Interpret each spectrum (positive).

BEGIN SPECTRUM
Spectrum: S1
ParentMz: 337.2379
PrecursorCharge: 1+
79.0546 [26.2] C6H7+ / 81.0702 [37.9] C6H9+ / 91.0543 [34.0] C7H7+ / 93.0701 [47.3] C7H9+ / 95.0856 [26.5] C7H11+ / 97.0650 [22.3] C6H9O+ / 105.0702 [35.8] C8H9+ / 107.0855 [29.0] C8H11+ / 117.0702 [29.8] C9H9+ / 121.1012 [31.3] C9H13+
123.0806 [27.7] C8H11O+ / 131.0857 [35.8] C10H11+ / 133.1014 [23.1] C10H13+ / 135.0803 [35.5] C9H11O+ / 145.1011 [22.6] C11H13+ / 193.0834 [21.1] / 217.1584 [30.6] C15H21O+ / 235.1302 [22.8] / 279.1202 [42.3] / 283.2061 [34.2] C20H27O+ loss of 3 H2O
296.1283 [41.4] / 301.2164 [100.0] C20H29O2+ loss of 2 H2O
END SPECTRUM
Likely formula C20H32O4 ([M+H]+, ion C20H33O4+). Confidence 0.85. RT = 8.4 min.
Possible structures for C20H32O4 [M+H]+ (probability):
- 30% Prostaglandin A1, CCCCCC(O)C=CC1C=CC(=O)C1CCCCCCC(=O)O
- 20% CCCCCC(O)C=CC1CCC2OC(=CCCCC(=O)O)CC12
- 12% 9-Deoxy-delta12-PGD2, CCCCCC(O)CC=C1C(=O)CCC1CC=CCCCC(=O)O
- 5% CCCCCCC(O)=CC1CCC(=O)C1CC=CCCCC(=O)O
- 33% other

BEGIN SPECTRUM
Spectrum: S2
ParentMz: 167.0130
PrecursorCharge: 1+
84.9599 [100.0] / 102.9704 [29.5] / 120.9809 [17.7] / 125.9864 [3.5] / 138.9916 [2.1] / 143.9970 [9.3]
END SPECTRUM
Likely inorganic or metal-containing ion. Confidence 0.80. RT = 8.4 min

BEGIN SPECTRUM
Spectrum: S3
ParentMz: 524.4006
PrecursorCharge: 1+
92.0495 [1.1] / 93.0574 [1.2] / 97.0646 [0.7] / 106.0653 [1.0] / 120.0811 [0.6] / 133.0887 [0.7] / 230.1907 [30.3] C16H24N+ / 244.2063 [1.5] C17H26N+ / 295.2171 [10.1] C20H27N2+ / 335.2488 [1.7] C23H31N2+
524.4003 [100.0] C36H50N3+ (precursor)
END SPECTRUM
Ion formula probably C36H50N3+. Confidence 0.79. RT = 8.4 min.
Possible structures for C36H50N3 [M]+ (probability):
- 12% C(=CCc1cccnc1)CCCCCCCC[n+]1cccc(CCCCCCC=CCCc2cccnc2)c1
- 88% other

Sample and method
Organism listed for the study: Coral
Acquired on: Q Exactive
Data set: Coral Organelles
